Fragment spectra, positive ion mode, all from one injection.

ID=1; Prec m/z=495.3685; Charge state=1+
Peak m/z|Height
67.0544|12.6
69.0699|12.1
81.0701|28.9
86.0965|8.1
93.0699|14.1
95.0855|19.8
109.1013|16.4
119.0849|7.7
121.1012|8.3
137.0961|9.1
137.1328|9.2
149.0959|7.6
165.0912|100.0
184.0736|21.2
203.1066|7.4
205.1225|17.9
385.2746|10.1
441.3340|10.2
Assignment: Ion C29H51O6+, likely [M+H]+ of C29H50O6; structure open. This scan alone may not settle the call. It comes off at 416 s.
Peak formulas, by exact mass: m/z 205.1225 C13H17O2+; m/z 203.1066 C13H15O2+; m/z 184.0736 C9H12O4+•; m/z 165.0912 C10H13O2+; m/z 149.0959 C10H13O+; m/z 137.1328 C10H17+; m/z 137.0961 C9H13O+; m/z 121.1012 C9H13+; m/z 119.0849 C9H11+; m/z 109.1013 C8H13+; m/z 95.0855 C7H11+; m/z 93.0699 C7H9+; m/z 81.0701 C6H9+; m/z 69.0699 C5H9+; m/z 67.0544 C5H7+

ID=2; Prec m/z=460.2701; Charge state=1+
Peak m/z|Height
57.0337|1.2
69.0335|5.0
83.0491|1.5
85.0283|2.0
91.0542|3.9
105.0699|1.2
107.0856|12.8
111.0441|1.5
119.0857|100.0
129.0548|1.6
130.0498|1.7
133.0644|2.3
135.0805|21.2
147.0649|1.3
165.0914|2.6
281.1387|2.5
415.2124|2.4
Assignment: Ion formula probably C26H38NO6+. This scan alone may not settle the call. It comes off at 419 s.
Peak formulas, by exact mass: m/z 135.0805 C9H11O+; m/z 119.0857 C9H11+; m/z 107.0856 C8H11+; m/z 69.0335 C4H5O+

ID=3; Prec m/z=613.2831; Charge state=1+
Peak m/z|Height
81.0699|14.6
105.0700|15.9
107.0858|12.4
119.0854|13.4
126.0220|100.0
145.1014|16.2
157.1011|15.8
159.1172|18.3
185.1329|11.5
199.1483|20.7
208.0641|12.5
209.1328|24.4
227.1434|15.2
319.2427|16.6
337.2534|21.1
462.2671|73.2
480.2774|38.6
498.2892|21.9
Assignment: [M+NH4]+ of C26H45NO10S2; a weak lead is 3-Sulfocholyltaurine, CC(CCC(=O)NCCS(=O)(=O)O)C1CCC2C3C(O)CC4CC(OS(=O)(=O)O)CCC4(C)C3CC(O)C12C or something close to it. It comes off at 426 s.
Ranked candidates for C26H45NO10S2 [M+NH4]+: 3-Sulfocholyltaurine, CC(CCC(=O)NCCS(=O)(=O)O)C1CCC2C3C(O)CC4CC(OS(=O)(=O)O)CCC4(C)C3CC(O)C12C (0.26); CC(CCC(=O)NCCS(=O)(=O)O)C1CCC2C3C(OS(=O)(=O)O)CC4CC(O)CCC4(C)C3CC(O)C12C (0.16); other (0.58)
Peak formulas, by exact mass: m/z 227.1434 C16H19O+; m/z 208.0641 C7H14NO4S+; m/z 199.1483 C15H19+; m/z 185.1329 C14H17+; m/z 159.1172 C12H15+; m/z 157.1011 C12H13+; m/z 145.1014 C11H13+; m/z 126.0220 C2H8NO3S+; m/z 119.0854 C9H11+; m/z 107.0858 C8H11+; m/z 105.0700 C8H9+; m/z 81.0699 C6H9+

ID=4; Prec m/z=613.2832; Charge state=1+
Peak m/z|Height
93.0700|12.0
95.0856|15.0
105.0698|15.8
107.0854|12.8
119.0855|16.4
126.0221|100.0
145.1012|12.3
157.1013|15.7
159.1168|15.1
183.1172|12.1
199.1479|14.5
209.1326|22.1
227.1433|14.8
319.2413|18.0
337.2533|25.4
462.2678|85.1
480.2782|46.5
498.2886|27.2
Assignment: [M+NH4]+ of C26H45NO10S2; a weak lead is 3-Sulfocholyltaurine, CC(CCC(=O)NCCS(=O)(=O)O)C1CCC2C3C(O)CC4CC(OS(=O)(=O)O)CCC4(C)C3CC(O)C12C or something close to it. Likely class: Steroids and steroid derivatives. It comes off at 418 s.
Ranked candidates for C26H45NO10S2 [M+NH4]+: 3-Sulfocholyltaurine, CC(CCC(=O)NCCS(=O)(=O)O)C1CCC2C3C(O)CC4CC(OS(=O)(=O)O)CCC4(C)C3CC(O)C12C (0.26); CC(CCC(=O)NCCS(=O)(=O)O)C1CCC2C3C(OS(=O)(=O)O)CC4CC(O)CCC4(C)C3CC(O)C12C (0.16); other (0.58)
Peak formulas, by exact mass: m/z 462.2678 C22H40NO9+; m/z 227.1433 C16H19O+; m/z 199.1479 C15H19+; m/z 183.1172 C14H15+; m/z 159.1168 C12H15+; m/z 157.1013 C12H13+; m/z 145.1012 C11H13+; m/z 126.0221 C2H8NO3S+; m/z 119.0855 C9H11+; m/z 107.0854 C8H11+; m/z 105.0698 C8H9+; m/z 95.0856 C7H11+; m/z 93.0700 C7H9+

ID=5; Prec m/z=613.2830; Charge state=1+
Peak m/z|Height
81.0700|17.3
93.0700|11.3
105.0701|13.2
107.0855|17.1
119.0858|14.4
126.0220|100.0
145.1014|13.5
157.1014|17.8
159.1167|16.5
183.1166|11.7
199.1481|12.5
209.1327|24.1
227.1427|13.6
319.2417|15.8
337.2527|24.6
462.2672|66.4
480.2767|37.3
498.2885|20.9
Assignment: [M+NH4]+ of C26H45NO10S2; a weak lead is 3-Sulfocholyltaurine, CC(CCC(=O)NCCS(=O)(=O)O)C1CCC2C3C(O)CC4CC(OS(=O)(=O)O)CCC4(C)C3CC(O)C12C or something close to it. It comes off at 422 s.
Ranked candidates for C26H45NO10S2 [M+NH4]+: 3-Sulfocholyltaurine, CC(CCC(=O)NCCS(=O)(=O)O)C1CCC2C3C(O)CC4CC(OS(=O)(=O)O)CCC4(C)C3CC(O)C12C (0.26); CC(CCC(=O)NCCS(=O)(=O)O)C1CCC2C3C(OS(=O)(=O)O)CC4CC(O)CCC4(C)C3CC(O)C12C (0.16); other (0.58)
Peak formulas, by exact mass: m/z 227.1427 C16H19O+; m/z 199.1481 C15H19+; m/z 183.1166 C14H15+; m/z 159.1167 C12H15+; m/z 157.1014 C12H13+; m/z 145.1014 C11H13+; m/z 126.0220 C2H8NO3S+; m/z 119.0858 C9H11+; m/z 107.0855 C8H11+; m/z 105.0701 C8H9+; m/z 93.0700 C7H9+; m/z 81.0700 C6H9+

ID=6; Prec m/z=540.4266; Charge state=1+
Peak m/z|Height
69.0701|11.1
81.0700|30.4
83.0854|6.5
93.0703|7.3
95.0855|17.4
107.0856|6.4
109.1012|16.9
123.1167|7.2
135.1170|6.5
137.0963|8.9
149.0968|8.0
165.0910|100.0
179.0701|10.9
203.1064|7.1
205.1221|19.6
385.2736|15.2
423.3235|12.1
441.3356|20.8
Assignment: Ion C31H58NO6+, likely [M+NH4]+ of C31H54O6; structure open. It comes off at 422 s.
Peak formulas, by exact mass: m/z 441.3356 C29H45O3+ (loss of C2H13NO3); m/z 205.1221 C13H17O2+; m/z 203.1064 C13H15O2+; m/z 179.0701 C10H11O3+; m/z 165.0910 C10H13O2+; m/z 149.0968 C10H13O+; m/z 137.0963 C9H13O+; m/z 135.1170 C10H15+; m/z 123.1167 C9H15+; m/z 109.1012 C8H13+; m/z 107.0856 C8H11+; m/z 95.0855 C7H11+; m/z 93.0703 C7H9+; m/z 83.0854 C6H11+; m/z 81.0700 C6H9+; m/z 69.0701 C5H9+

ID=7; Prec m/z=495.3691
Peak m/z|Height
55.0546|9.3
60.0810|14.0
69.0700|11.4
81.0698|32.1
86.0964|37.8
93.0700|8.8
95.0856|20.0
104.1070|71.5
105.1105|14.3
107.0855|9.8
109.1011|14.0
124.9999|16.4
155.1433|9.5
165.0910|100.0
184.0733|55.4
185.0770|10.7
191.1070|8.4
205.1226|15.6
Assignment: By mass alone: 155.1433 C10H19O+, 109.1011 C8H13+, 107.0855 C8H11+, 104.1070 C5H14NO+, 95.0856 C7H11+, 93.0700 C7H9+, 86.0964 C5H12N+, 81.0698 C6H9+, 69.0700 C5H9+, 60.0810 C3H10N+, 55.0546 C4H7+. Often a marker: 104.1070 (choline); isomers are possible. No confident formula. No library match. It comes off at 424 s.

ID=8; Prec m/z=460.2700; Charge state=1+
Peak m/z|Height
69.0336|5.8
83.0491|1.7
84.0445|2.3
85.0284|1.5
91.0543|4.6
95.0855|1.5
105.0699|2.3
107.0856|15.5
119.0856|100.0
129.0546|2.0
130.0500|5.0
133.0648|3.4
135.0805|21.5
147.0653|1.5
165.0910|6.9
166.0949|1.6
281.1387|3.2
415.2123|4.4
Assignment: Ion formula probably C26H38NO6+. This scan alone may not settle the call. It comes off at 409 s.
Peak formulas, by exact mass: m/z 415.2123 C24H31O6+ (loss of C2H7N); m/z 165.0910 C10H13O2+; m/z 135.0805 C9H11O+; m/z 119.0856 C9H11+; m/z 107.0856 C8H11+; m/z 91.0543 C7H7+; m/z 69.0336 C4H5O+

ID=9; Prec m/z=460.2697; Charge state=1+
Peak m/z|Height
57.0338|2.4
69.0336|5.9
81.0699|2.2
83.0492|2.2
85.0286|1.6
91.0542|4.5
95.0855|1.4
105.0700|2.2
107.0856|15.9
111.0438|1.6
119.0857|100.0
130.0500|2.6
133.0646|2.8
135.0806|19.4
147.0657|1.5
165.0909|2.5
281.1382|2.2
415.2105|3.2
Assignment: Ion formula probably C26H38NO6+. This scan alone may not settle the call. It comes off at 422 s.
Peak formulas, by exact mass: m/z 135.0806 C9H11O+; m/z 119.0857 C9H11+; m/z 107.0856 C8H11+; m/z 91.0542 C7H7+; m/z 69.0336 C4H5O+

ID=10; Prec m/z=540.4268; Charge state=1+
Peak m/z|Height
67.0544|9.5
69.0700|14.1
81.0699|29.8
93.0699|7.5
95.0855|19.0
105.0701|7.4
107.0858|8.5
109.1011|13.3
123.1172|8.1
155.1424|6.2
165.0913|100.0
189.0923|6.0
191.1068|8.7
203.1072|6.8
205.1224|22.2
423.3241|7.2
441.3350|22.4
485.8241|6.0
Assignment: Ion C31H58NO6+, likely [M+NH4]+ of C31H54O6; structure open. It comes off at 414 s.
Peak formulas, by exact mass: m/z 441.3350 C29H45O3+ (loss of C2H13NO3); m/z 423.3241 C29H43O2+; m/z 205.1224 C13H17O2+; m/z 203.1072 C13H15O2+; m/z 191.1068 C12H15O2+; m/z 165.0913 C10H13O2+; m/z 155.1424 C10H19O+; m/z 123.1172 C9H15+; m/z 109.1011 C8H13+; m/z 107.0858 C8H11+; m/z 105.0701 C8H9+; m/z 95.0855 C7H11+; m/z 93.0699 C7H9+; m/z 81.0699 C6H9+; m/z 69.0700 C5H9+; m/z 67.0544 C5H7+

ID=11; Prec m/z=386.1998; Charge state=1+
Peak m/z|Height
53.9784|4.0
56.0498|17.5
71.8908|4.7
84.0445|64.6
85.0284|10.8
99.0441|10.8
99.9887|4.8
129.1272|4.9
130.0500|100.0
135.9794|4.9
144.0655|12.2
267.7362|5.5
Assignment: Ion C19H32NO5S+, likely [M+H]+ of C19H31NO5S; structure open. This scan alone may not settle the call. It comes off at 415 s.
Peak formulas, by exact mass: m/z 144.0655 C6H10NO3+; m/z 130.0500 C5H8NO3+; m/z 129.1272 C8H17O+; m/z 99.0441 C5H7O2+; m/z 85.0284 C4H5O2+; m/z 84.0445 C4H6NO+; m/z 56.0498 C3H6N+

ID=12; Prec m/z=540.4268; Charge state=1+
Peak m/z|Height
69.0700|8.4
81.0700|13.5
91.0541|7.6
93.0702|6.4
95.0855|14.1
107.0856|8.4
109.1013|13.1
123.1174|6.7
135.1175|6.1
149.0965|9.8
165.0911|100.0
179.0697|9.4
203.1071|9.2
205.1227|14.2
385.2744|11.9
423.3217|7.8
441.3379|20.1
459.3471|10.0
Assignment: Ion C31H58NO6+, likely [M+NH4]+ of C31H54O6; structure open. Likely class: Prenol lipids. It comes off at 418 s.
Peak formulas, by exact mass: m/z 459.3471 C29H47O4+ (loss of C2H11NO2); m/z 441.3379 C29H45O3+ (loss of C2H13NO3); m/z 205.1227 C13H17O2+; m/z 203.1071 C13H15O2+; m/z 179.0697 C10H11O3+; m/z 165.0911 C10H13O2+; m/z 149.0965 C10H13O+; m/z 135.1175 C10H15+; m/z 123.1174 C9H15+; m/z 109.1013 C8H13+; m/z 107.0856 C8H11+; m/z 95.0855 C7H11+; m/z 93.0702 C7H9+; m/z 91.0541 C7H7+; m/z 81.0700 C6H9+; m/z 69.0700 C5H9+

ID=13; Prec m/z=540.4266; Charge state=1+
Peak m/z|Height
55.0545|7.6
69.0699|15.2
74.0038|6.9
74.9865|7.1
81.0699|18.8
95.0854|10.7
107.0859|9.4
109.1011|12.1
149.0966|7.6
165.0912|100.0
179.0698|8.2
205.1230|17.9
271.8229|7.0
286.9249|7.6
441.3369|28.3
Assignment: Ion C31H58NO6+, likely [M+NH4]+ of C31H54O6; structure open. It comes off at 426 s.
Peak formulas, by exact mass: m/z 441.3369 C29H45O3+ (loss of C2H13NO3); m/z 205.1230 C13H17O2+; m/z 179.0698 C10H11O3+; m/z 165.0912 C10H13O2+; m/z 149.0966 C10H13O+; m/z 109.1011 C8H13+; m/z 107.0859 C8H11+; m/z 95.0854 C7H11+; m/z 81.0699 C6H9+; m/z 69.0699 C5H9+; m/z 55.0545 C4H7+

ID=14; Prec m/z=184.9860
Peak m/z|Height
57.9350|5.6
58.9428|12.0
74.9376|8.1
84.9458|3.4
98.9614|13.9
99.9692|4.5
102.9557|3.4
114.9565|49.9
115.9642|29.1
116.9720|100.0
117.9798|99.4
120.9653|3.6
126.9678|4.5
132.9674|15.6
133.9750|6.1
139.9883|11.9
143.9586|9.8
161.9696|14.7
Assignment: Likely inorganic or metal-containing ion. It comes off at 409 s.

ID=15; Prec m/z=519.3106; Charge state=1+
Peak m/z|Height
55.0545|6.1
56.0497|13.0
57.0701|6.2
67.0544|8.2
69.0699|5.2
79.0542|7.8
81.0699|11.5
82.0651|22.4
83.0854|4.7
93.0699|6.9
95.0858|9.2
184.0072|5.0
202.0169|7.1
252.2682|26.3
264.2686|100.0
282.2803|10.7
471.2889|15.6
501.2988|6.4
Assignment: By mass alone: 95.0858 C7H11+, 93.0699 C7H9+, 82.0651 C5H8N+, 81.0699 C6H9+, 79.0542 C6H7+, 69.0699 C5H9+, 67.0544 C5H7+, 57.0701 C4H9+, 56.0497 C3H6N+, 55.0545 C4H7+. Candidate ion formulas, none certain: C25H47N2O7S+ 0.38. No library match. It comes off at 414 s.

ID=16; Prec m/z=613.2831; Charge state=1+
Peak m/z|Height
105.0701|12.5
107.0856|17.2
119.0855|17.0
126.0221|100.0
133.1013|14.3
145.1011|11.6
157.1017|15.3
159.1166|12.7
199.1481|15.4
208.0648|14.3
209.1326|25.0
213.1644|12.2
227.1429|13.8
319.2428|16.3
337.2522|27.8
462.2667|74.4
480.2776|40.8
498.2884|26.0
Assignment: [M+NH4]+ of C26H45NO10S2; a weak lead is 3-Sulfocholyltaurine, CC(CCC(=O)NCCS(=O)(=O)O)C1CCC2C3C(O)CC4CC(OS(=O)(=O)O)CCC4(C)C3CC(O)C12C or something close to it. It comes off at 411 s.
Ranked candidates for C26H45NO10S2 [M+NH4]+: 3-Sulfocholyltaurine, CC(CCC(=O)NCCS(=O)(=O)O)C1CCC2C3C(O)CC4CC(OS(=O)(=O)O)CCC4(C)C3CC(O)C12C (0.26); CC(CCC(=O)NCCS(=O)(=O)O)C1CCC2C3C(OS(=O)(=O)O)CC4CC(O)CCC4(C)C3CC(O)C12C (0.16); other (0.58)
Peak formulas, by exact mass: m/z 227.1429 C16H19O+; m/z 213.1644 C16H21+; m/z 208.0648 C7H14NO4S+; m/z 199.1481 C15H19+; m/z 159.1166 C12H15+; m/z 157.1017 C12H13+; m/z 145.1011 C11H13+; m/z 133.1013 C10H13+; m/z 126.0221 C2H8NO3S+; m/z 119.0855 C9H11+; m/z 107.0856 C8H11+; m/z 105.0701 C8H9+

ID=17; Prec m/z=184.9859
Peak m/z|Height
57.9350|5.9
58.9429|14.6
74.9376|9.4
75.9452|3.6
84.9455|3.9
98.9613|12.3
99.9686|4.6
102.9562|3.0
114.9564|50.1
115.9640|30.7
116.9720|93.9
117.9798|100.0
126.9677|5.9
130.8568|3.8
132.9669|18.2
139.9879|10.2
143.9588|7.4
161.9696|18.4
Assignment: Likely inorganic or metal-containing ion. It comes off at 414 s.

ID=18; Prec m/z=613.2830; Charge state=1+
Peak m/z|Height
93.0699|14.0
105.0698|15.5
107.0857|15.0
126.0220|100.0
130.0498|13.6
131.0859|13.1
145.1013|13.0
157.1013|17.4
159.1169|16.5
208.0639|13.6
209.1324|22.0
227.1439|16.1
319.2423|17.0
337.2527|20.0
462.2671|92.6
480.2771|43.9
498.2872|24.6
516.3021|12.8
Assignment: [M+NH4]+ of C26H45NO10S2; a weak lead is 3-Sulfocholyltaurine, CC(CCC(=O)NCCS(=O)(=O)O)C1CCC2C3C(O)CC4CC(OS(=O)(=O)O)CCC4(C)C3CC(O)C12C or something close to it. It comes off at 414 s.
Ranked candidates for C26H45NO10S2 [M+NH4]+: 3-Sulfocholyltaurine, CC(CCC(=O)NCCS(=O)(=O)O)C1CCC2C3C(O)CC4CC(OS(=O)(=O)O)CCC4(C)C3CC(O)C12C (0.26); CC(CCC(=O)NCCS(=O)(=O)O)C1CCC2C3C(OS(=O)(=O)O)CC4CC(O)CCC4(C)C3CC(O)C12C (0.16); other (0.58)
Peak formulas, by exact mass: m/z 516.3021 C25H44N2O9+•; m/z 227.1439 C16H19O+; m/z 208.0639 C7H14NO4S+; m/z 159.1169 C12H15+; m/z 157.1013 C12H13+; m/z 145.1013 C11H13+; m/z 131.0859 C10H11+; m/z 130.0498 C5H8NO3+; m/z 126.0220 C2H8NO3S+; m/z 107.0857 C8H11+; m/z 105.0698 C8H9+; m/z 93.0699 C7H9+

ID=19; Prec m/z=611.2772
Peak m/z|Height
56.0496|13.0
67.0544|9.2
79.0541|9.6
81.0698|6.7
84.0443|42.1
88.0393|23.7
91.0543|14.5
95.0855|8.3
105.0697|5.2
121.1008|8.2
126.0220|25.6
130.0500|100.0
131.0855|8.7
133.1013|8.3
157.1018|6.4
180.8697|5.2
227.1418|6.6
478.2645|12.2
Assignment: By mass alone: 157.1018 C12H13+, 133.1013 C10H13+, 131.0855 C10H11+, 130.0500 C5H8NO3+, 121.1008 C9H13+, 105.0697 C8H9+, 95.0855 C7H11+, 91.0543 C7H7+, 88.0393 C3H6NO2+, 84.0443 C4H6NO+, 81.0698 C6H9+, 79.0541 C6H7+, 67.0544 C5H7+, 56.0496 C3H6N+. Often a marker: 84.0443 (glutamate or glutamine fragment); isomers are possible. No confident formula. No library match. It comes off at 407 s.

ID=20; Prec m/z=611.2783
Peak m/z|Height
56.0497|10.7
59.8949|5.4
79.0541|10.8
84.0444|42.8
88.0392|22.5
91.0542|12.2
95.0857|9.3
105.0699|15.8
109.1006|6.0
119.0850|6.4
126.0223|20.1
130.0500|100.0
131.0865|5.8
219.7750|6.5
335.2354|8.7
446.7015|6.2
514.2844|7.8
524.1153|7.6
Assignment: By mass alone: 130.0500 C5H8NO3+, 119.0850 C9H11+, 109.1006 C8H13+, 105.0699 C8H9+, 95.0857 C7H11+, 91.0542 C7H7+, 88.0392 C3H6NO2+, 84.0444 C4H6NO+, 79.0541 C6H7+, 56.0497 C3H6N+. Often a marker: 84.0444 (glutamate or glutamine fragment); isomers are possible. No confident formula. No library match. It comes off at 412 s.

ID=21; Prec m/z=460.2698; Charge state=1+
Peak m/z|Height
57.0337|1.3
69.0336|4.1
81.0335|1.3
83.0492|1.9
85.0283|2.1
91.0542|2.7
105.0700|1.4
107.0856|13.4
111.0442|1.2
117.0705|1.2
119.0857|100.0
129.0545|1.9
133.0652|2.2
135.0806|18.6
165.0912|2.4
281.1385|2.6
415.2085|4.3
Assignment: Ion formula probably C26H38NO6+. This scan alone may not settle the call. It comes off at 416 s.
Peak formulas, by exact mass: m/z 135.0806 C9H11O+; m/z 119.0857 C9H11+; m/z 107.0856 C8H11+; m/z 69.0336 C4H5O+

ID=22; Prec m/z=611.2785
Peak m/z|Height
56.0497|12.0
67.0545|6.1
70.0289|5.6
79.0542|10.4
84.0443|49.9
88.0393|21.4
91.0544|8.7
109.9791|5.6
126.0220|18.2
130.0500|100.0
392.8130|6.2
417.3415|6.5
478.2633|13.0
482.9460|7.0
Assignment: By mass alone: 130.0500 C5H8NO3+, 91.0544 C7H7+, 88.0393 C3H6NO2+, 84.0443 C4H6NO+, 79.0542 C6H7+, 70.0289 C3H4NO+, 67.0545 C5H7+, 56.0497 C3H6N+. Often a marker: 84.0443 (glutamate or glutamine fragment); isomers are possible. No confident formula. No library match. It comes off at 415 s.

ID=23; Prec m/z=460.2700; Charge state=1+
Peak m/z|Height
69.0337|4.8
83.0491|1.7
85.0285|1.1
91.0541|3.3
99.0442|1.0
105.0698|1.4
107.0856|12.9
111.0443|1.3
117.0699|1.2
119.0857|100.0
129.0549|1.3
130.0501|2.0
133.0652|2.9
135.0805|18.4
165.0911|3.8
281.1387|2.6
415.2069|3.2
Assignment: Ion formula probably C26H38NO6+. This scan alone may not settle the call. It comes off at 413 s.
Peak formulas, by exact mass: m/z 135.0805 C9H11O+; m/z 119.0857 C9H11+; m/z 107.0856 C8H11+; m/z 69.0337 C4H5O+

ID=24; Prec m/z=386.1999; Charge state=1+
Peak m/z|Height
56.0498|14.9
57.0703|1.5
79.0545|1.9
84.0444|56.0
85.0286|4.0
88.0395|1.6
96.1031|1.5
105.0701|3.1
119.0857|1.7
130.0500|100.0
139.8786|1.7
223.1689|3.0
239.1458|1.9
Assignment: Ion C19H32NO5S+, likely [M+H]+ of C19H31NO5S; structure open. It comes off at 410 s.
Peak formulas, by exact mass: m/z 130.0500 C5H8NO3+; m/z 85.0286 C4H5O2+; m/z 84.0444 C4H6NO+; m/z 56.0498 C3H6N+

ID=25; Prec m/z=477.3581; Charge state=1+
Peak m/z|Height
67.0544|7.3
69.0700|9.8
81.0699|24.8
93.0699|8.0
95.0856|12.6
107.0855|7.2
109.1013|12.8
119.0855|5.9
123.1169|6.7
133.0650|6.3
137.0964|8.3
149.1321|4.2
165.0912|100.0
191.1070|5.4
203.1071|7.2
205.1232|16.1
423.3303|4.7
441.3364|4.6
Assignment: Ion C29H49O5+, likely [M+H]+ of C29H48O5; structure open. Likely class: Prenol lipids. It comes off at 409 s.
Peak formulas, by exact mass: m/z 441.3364 C29H45O3+ (loss of 2 H2O); m/z 205.1232 C13H17O2+; m/z 203.1071 C13H15O2+; m/z 191.1070 C12H15O2+; m/z 165.0912 C10H13O2+; m/z 149.1321 C11H17+; m/z 137.0964 C9H13O+; m/z 133.0650 C9H9O+; m/z 123.1169 C9H15+; m/z 119.0855 C9H11+; m/z 109.1013 C8H13+; m/z 107.0855 C8H11+; m/z 95.0856 C7H11+; m/z 93.0699 C7H9+; m/z 81.0699 C6H9+; m/z 69.0700 C5H9+; m/z 67.0544 C5H7+

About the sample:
Source: Mus musculus
Mass spectrometer: Q Exactive
Project: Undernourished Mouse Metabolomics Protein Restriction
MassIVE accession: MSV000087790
